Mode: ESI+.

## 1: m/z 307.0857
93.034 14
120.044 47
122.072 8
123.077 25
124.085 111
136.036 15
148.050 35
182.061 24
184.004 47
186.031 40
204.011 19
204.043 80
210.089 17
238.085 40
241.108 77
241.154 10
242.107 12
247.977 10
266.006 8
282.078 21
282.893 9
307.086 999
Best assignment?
Tentatively Cc1cc(C)nc(NS(=O)(=O)c2ccc(NC=O)cc2)n1 (C13H14N4O3S, [M+H]+). Class: Benzene and substituted derivatives. Eluted at 105 s.
Fragment ions: 93.034 = C6H5O+ | 120.044 = C7H6NO+ loss of C6H9N3O2S | 122.072 = C6H8N3+ loss of C7H7NO3S | 124.085 = C6H10N3+ loss of C7H5NO3S | 148.050 = C7H6N3O+ loss of C6H9NO2S | 204.011 = C10H6NO2S+ loss of C3H9N3O | 204.043 = C6H10N3O3S+ loss of C7H5N | 241.108 = C13H13N4O+ loss of H2O2S | 307.086 = C13H15N4O3S+ precursor
Possible structures for C13H14N4O3S [M+H]+ (probability): 69% Cc1cc(C)nc(NS(=O)(=O)c2ccc(NC=O)cc2)n1 | 31% other

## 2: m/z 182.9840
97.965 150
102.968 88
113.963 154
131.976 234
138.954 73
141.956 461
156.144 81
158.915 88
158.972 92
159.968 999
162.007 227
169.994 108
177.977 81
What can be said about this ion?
Reads as inorganic or metal-containing ion. Eluted at 106 s.

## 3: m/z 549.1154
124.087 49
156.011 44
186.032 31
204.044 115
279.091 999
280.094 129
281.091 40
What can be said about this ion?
Tentative formulas, best first: C24H25N2O11S+ (score 0.10, explains 100%). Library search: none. Eluted at 111 s.

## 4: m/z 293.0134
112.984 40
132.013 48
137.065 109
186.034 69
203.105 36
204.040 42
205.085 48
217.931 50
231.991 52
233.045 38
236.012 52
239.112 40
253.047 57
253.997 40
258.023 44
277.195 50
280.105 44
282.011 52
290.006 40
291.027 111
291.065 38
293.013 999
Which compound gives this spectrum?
Composition C9H10N4NaO2S2+; not identified further. Another ion of the same compound would help confirm this. Eluted at 114 s.

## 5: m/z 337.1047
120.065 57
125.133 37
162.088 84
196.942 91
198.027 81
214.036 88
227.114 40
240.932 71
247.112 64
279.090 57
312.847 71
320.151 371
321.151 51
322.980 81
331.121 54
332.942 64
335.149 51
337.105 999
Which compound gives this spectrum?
Small ions: 125.133 C9H17+, 120.065 C4H10NO3+. Formula: undetermined. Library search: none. Eluted at 117 s.

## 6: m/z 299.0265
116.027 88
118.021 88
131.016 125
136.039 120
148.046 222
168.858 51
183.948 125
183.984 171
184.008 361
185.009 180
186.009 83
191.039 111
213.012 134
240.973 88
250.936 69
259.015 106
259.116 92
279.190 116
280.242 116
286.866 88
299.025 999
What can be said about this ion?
Composition C10H11N4O3S2+; not identified further. This scan alone may not settle the call. Eluted at 125 s.

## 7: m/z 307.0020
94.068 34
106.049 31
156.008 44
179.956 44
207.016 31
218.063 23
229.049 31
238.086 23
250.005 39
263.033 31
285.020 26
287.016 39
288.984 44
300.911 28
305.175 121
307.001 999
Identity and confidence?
Composition C10H9ClN4NaO2S+; not identified further. Another ion of the same compound would help confirm this. Eluted at 130 s.

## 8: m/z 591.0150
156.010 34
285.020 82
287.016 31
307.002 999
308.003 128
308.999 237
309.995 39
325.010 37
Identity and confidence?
Composition C20H18Cl2N8NaO4S2+; not identified further. Eluted at 130 s.

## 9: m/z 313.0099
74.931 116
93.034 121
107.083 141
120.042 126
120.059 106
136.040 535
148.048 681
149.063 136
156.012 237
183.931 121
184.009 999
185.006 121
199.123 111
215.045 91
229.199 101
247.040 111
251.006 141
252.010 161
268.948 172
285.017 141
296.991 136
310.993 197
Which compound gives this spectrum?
Formula: undetermined. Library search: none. Eluted at 134 s.

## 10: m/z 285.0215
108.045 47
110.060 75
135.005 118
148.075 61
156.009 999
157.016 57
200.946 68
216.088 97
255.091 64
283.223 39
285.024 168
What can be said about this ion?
Tentatively Sulfaclozine, Nc1ccc(S(=O)(=O)Nc2cncc(Cl)n2)cc1 (C10H9ClN4O2S, [M+H]+). Eluted at 140 s.
Fragment ions: 108.045 = C6H6NO+ loss of C4H4ClN3OS | 110.060 = C6H8NO+ loss of C4H2ClN3OS | 148.075 = C9H10NO+ loss of CClN3OS | 157.016 = C6H6ClN2O+ loss of C4H4N2OS
Possible structures for C10H9ClN4O2S [M+H]+ (probability): 61% Sulfaclozine, Nc1ccc(S(=O)(=O)Nc2cncc(Cl)n2)cc1 | 32% Sulfachloropyridazine, Nc1ccc(S(=O)(=O)Nc2ccc(Cl)nn2)cc1 | 7% other

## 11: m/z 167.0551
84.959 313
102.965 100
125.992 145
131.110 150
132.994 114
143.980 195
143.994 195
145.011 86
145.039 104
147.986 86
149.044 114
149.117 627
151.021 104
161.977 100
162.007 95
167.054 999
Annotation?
Mass differences fit H2O to 149.044. Formula: undetermined. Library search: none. Eluted at 141 s.

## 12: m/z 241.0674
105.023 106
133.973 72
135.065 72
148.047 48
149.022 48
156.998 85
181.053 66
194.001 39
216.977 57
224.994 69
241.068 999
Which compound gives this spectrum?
Ion formula probably C9H14NaO6+. This scan alone may not settle the call. Eluted at 143 s.

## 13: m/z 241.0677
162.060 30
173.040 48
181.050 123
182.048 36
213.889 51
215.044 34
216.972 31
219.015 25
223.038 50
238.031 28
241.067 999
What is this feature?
Tentatively triacetin, CC(=O)OCC(COC(C)=O)OC(C)=O (C9H14O6, [M+Na]+). Eluted at 144 s.

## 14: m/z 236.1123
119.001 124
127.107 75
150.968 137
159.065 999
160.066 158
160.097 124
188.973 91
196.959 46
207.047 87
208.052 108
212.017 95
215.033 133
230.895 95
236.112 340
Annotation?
Ion formula probably C9H18NO6+. Another ion of the same compound would help confirm this. Eluted at 145 s.
Fragment ions: 159.065 = C7H11O4+ loss of C2H7NO2 | 160.097 = C7H14NO3+ loss of C2H4O3 | 236.112 = C9H18NO6+ precursor

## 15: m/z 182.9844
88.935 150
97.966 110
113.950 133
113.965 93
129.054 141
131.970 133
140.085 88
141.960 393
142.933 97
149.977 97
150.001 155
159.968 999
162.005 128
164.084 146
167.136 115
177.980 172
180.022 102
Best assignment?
Reads as inorganic or metal-containing ion. Eluted at 166 s.

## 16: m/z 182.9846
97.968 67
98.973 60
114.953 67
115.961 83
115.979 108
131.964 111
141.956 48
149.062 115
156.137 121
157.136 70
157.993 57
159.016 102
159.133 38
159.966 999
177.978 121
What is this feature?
Reads as inorganic or metal-containing ion. Eluted at 168 s.

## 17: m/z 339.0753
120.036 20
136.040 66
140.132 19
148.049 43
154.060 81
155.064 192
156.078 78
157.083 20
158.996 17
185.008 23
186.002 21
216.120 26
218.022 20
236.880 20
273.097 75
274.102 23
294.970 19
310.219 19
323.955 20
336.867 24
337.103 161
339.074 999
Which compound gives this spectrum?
C13H15N4O5S+; most likely C13H14N4O5S as [M+H]+. No structure assigned. Eluted at 182 s.
Fragment ions: 136.040 = C7H6NO2+ | 148.049 = C7H6N3O+ loss of C6H9NO4S | 154.060 = C6H8N3O2+ loss of C7H7NO3S | 155.064 = C7H11N2S+ loss of C6H4N2O5 | 218.022 = C6H8N3O4S+ loss of C7H7NO | 273.097 = C13H13N4O3+ loss of H2O2S | 339.074 = C13H15N4O5S+ precursor
Possible structures for C13H14N4O5S [M+H]+ (probability): 12% COc1cc(NS(=O)(=O)c2ccc(NC=O)cc2)nc(OC)n1 | 11% COc1cc(OC)nc(NS(=O)(=O)c2ccc(NC=O)cc2)n1 (in silico) | 77% other

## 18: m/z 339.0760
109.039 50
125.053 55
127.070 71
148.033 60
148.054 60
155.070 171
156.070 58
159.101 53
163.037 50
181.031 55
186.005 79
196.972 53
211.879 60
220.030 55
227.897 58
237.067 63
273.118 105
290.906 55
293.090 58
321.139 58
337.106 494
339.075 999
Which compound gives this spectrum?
Ion formula probably C13H15N4O5S+. This scan alone may not settle the call. Eluted at 183 s.

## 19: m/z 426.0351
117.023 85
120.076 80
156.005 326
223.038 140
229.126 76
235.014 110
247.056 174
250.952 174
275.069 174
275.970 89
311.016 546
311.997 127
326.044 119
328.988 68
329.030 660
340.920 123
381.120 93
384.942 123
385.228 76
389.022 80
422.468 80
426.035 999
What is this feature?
Tentative formulas, best first: C12H17N3O10PS+ (score 0.11, explains 73%). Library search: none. Eluted at 194 s.

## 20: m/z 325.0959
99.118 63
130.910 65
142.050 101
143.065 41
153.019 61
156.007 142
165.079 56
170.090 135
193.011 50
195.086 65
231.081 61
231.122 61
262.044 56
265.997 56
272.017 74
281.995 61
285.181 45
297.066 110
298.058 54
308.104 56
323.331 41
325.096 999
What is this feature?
Mass differences fit C2H4 to 297.066. Small ions: 99.118 C7H15+. Formula: undetermined. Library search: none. Eluted at 225 s.

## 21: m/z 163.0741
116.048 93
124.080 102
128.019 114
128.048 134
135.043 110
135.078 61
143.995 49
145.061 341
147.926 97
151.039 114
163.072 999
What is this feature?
Mass differences fit CO to 135.078, C2H4 to 135.043. Formula: undetermined. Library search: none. Eluted at 227 s.

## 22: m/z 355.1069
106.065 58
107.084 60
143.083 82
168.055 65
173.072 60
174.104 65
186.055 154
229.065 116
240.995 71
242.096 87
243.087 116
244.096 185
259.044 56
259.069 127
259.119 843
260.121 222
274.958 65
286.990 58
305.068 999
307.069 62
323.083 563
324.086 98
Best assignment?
Mass differences fit CH4O to 323.083. Small ions: 106.065 C7H8N+. Tentative formulas, best first: C14H19N4O5S+ (score 0.12, explains 85%). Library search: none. Eluted at 228 s.

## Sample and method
Sample origin: Homo sapiens
Instrument: maXis
Sample: clinical group: cystic fibrosis; material: sputum; extract: ethyl acetate and methanol; method: Bruker maXis Impact II, C18 reversed-phase LC-MS/MS
Study: Longitudinal CF Sputum Samples
Repository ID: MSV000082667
